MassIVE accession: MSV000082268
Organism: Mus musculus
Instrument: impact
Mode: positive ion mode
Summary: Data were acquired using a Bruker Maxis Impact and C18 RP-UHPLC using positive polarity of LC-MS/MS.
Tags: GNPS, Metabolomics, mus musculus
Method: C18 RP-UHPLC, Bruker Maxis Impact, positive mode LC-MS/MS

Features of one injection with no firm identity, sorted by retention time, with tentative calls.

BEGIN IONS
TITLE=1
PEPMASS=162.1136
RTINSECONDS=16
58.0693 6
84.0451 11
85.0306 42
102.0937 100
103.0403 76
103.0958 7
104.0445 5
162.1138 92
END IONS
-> Composition C7H16NO3+; not identified further. This scan alone may not settle the call.

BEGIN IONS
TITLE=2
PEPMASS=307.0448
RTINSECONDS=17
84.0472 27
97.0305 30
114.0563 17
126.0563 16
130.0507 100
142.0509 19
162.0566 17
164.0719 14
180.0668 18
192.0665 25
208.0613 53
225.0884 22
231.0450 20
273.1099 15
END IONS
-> Tentative composition C10H12KN4O5+. Another ion of the same compound would help confirm this.
Annotated peaks: 97.0305 = C5H5O2+; 114.0563 = C5H8NO2+; 126.0563 = C6H8NO2+; 130.0507 = C5H8NO3+; 142.0509 = C6H8NO3+; 162.0566 = C9H8NO2+; 164.0719 = C9H10NO2+; 180.0668 = C9H10NO3+

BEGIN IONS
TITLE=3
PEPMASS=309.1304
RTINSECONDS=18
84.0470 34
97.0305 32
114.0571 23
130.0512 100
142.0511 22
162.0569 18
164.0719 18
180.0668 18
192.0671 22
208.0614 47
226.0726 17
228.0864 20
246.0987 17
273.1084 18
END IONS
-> [M+H]+ of C11H20N2O8; best candidate, uncertain: NC(=O)CCC(NCC(=O)C(O)C(O)C(O)CO)C(=O)O. Likely class: Carboxylic acids and derivatives.
Annotated peaks: 97.0305 = C5H5O2+; 114.0571 = C5H8NO2+; 130.0512 = C5H8NO3+; 142.0511 = C6H8NO3+; 162.0569 = C9H8NO2+; 164.0719 = C9H10NO2+; 180.0668 = C9H10NO3+; 192.0671 = C10H10NO3+; 208.0614 = C10H10NO4+; 226.0726 = C10H12NO5+ loss of CH9NO3; 246.0987 = C10H16NO6+ loss of CH5NO2; 273.1084 = C11H17N2O6+ loss of 2 H2O
Structure candidates for C11H20N2O8 [M+H]+, most likely first: NC(=O)CCC(NCC(=O)C(O)C(O)C(O)CO)C(=O)O 0.55; other 0.45
